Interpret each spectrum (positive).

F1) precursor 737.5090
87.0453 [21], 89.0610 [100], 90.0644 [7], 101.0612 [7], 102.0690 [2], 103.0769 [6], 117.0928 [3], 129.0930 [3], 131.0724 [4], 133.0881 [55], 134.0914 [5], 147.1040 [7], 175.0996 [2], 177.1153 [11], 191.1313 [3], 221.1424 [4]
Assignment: Best ion formula, uncertain: C40H75NaO8P+. This ion alone may not settle the call. Eluted at 6.8 min.

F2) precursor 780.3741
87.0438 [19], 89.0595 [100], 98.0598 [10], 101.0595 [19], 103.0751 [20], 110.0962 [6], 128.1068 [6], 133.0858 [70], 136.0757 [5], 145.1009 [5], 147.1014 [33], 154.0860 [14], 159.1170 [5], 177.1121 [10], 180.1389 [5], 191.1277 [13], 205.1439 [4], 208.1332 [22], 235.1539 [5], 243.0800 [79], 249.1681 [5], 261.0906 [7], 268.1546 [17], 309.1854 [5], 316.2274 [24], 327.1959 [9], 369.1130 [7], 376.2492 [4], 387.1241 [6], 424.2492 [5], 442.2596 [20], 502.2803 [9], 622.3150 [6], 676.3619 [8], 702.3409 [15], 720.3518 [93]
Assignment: Neutral losses: C2H4O2 to 720.3518. Low-mass fragments fit 110.0962 C7H12N+, 98.0598 C5H8NO+, 89.0595 C4H9O2+, 87.0438 C4H7O2+. Eluted at 6.8 min.

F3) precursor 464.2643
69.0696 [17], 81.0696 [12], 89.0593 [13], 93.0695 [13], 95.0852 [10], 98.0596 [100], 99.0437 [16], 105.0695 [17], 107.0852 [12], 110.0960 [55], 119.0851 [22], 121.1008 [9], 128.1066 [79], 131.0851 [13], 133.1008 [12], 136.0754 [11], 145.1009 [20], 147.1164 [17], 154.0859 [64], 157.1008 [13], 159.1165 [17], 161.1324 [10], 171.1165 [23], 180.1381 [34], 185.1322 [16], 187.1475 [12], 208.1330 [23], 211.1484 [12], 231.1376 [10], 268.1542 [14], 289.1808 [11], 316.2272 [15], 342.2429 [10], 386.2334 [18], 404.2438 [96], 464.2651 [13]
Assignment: Ion C25H38NO7+, likely [M+H]+ of C25H37NO7; structure open. Confidence 0.86. Eluted at 6.8 min.
Peaks:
464.2651 C25H38NO7+ (precursor)
404.2438 C23H34NO5+ (C2H4O2 lost)
386.2334 C23H32NO4+ (C2H6O3 lost)
342.2429 C22H32NO2+
316.2272 C20H30NO2+
289.1808 C18H25O3+
268.1542 C14H22NO4+
231.1376 C15H19O2+
211.1484 C16H19+
208.1330 C12H18NO2+
187.1475 C14H19+
185.1322 C14H17+
180.1381 C11H18NO+
171.1165 C13H15+
161.1324 C12H17+
159.1165 C12H15+
157.1008 C12H13+
154.0859 C8H12NO2+
147.1164 C11H15+
145.1009 C11H13+
136.0754 C8H10NO+
131.0851 C10H11+
128.1066 C7H14NO+
121.1008 C9H13+
119.0851 C9H11+
110.0960 C7H12N+
107.0852 C8H11+
105.0695 C8H9+
99.0437 C5H7O2+
98.0596 C5H8NO+
95.0852 C7H11+
93.0695 C7H9+
81.0696 C6H9+
69.0696 C5H9+

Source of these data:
Species: Burkholderia
MS platform: Orbitrap ID-X
Study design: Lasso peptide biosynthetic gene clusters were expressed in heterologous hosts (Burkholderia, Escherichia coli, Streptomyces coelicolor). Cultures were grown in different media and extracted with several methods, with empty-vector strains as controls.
Preparation in this study: Culture extracts made by butanol extraction, XAD resin adsorption or methanol pellet extraction; non-targeted LC-MS/MS on an Orbitrap ID-X.
Method: Orbitrap ID-X LC-MS/MS
Extract: XAD resin
Project: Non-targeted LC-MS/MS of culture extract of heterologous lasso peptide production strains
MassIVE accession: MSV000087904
